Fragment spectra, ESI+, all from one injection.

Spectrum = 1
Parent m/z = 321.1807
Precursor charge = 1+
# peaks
60.0812 = 14 C3H10N+; 81.0700 = 8 C6H9+
83.0492 = 4 C5H7O+; 85.0285 = 29 C4H5O2+
93.0697 = 3; 105.0698 = 4
107.0855 = 3; 111.0439 = 3
114.0661 = 15; 121.1013 = 3
122.0270 = 4; 130.0499 = 3
144.1019 = 41 C7H14NO2+; 147.1165 = 7 C11H15+
150.0913 = 44 C9H12NO+; 165.1272 = 6 C11H17O+
178.0862 = 100 C10H12NO2+; 179.0896 = 3
183.1377 = 5 C11H19O2+; 262.1072 = 70 C14H16NO4+ (loss of C3H9N)
263.1105 = 4; 321.1807 = 77 C17H25N2O4+ (precursor)
//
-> Tentative composition C17H25N2O4+. Estimated probability 0.57. Elutes at 2.9 min.

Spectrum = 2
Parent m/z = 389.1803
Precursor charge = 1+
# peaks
60.0812 = 14; 67.0546 = 9 C5H7+
69.0703 = 5 C5H9+; 79.0545 = 6 C6H7+
81.0700 = 17 C6H9+; 85.0284 = 45 C4H5O2+
93.0698 = 27 C7H9+; 95.0855 = 29 C7H11+
105.0699 = 5 C8H9+; 107.0854 = 8 C8H11+
119.0855 = 7 C9H11+; 121.0647 = 9 C8H9O+
121.1011 = 15 C9H13+; 131.0857 = 7 C10H11+
133.1012 = 15 C10H13+; 135.0809 = 10 C9H11O+
135.1167 = 59 C10H15+; 149.0964 = 6 C10H13O+
149.1326 = 15 C11H17+; 159.1169 = 14 C12H15+
162.1124 = 100; 167.1068 = 7 C10H15O2+
177.1273 = 42 C12H17O+; 191.1070 = 6 C12H15O2+
195.1380 = 41 C12H19O2+; 213.1488 = 7 C12H21O3+
330.0997 = 12; 389.1771 = 7 C18H29O9+ (precursor)
//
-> Likely formula C18H28O9 ([M+H]+, ion C18H29O9+). Estimated probability 0.72. Elutes at 3.0 min.

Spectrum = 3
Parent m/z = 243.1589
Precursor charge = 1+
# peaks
57.0340 = 15 C3H5O+; 67.0546 = 24 C5H7+
69.0703 = 11 C5H9+; 71.0493 = 10 C4H7O+
81.0699 = 52 C6H9+; 85.0284 = 12 C4H5O2+
91.0542 = 12 C7H7+; 93.0699 = 12 C7H9+
95.0853 = 16 C7H11+; 105.0699 = 18 C8H9+
107.0855 = 17 C8H11+; 109.1011 = 47 C8H13+
113.0598 = 10 C6H9O2+; 119.0854 = 21 C9H11+
123.1167 = 19 C9H15+; 129.0544 = 16 C6H9O3+
133.1012 = 51 C10H13+; 143.0704 = 19 C7H11O3+
144.0807 = 100; 147.0803 = 11 C10H11O+ (loss of C3H12O3)
151.1117 = 20 C10H15O+ (loss of C3H8O3); 161.0963 = 19 C11H13O+ (loss of C2H10O3)
169.1225 = 27 C10H17O2+ (loss of C3H6O2); 179.1064 = 12 C11H15O2+ (loss of C2H8O2)
189.0907 = 18; 199.1326 = 33 C11H19O3+ (loss of C2H4O)
207.1016 = 13; 243.1584 = 27 C13H23O4+ (precursor)
//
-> Tentative composition C13H23O4+. Estimated probability 0.78. Elutes at 3.2 min.

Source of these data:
Species: Homo sapiens
Acquired on: Q Exactive
Preparation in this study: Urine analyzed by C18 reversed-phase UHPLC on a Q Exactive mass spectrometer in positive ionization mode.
Clinical group: healthy
Method: C18 RP-UHPLC positive mode, Q Exactive
Material: urine
Study: SEED Grants - - Urine
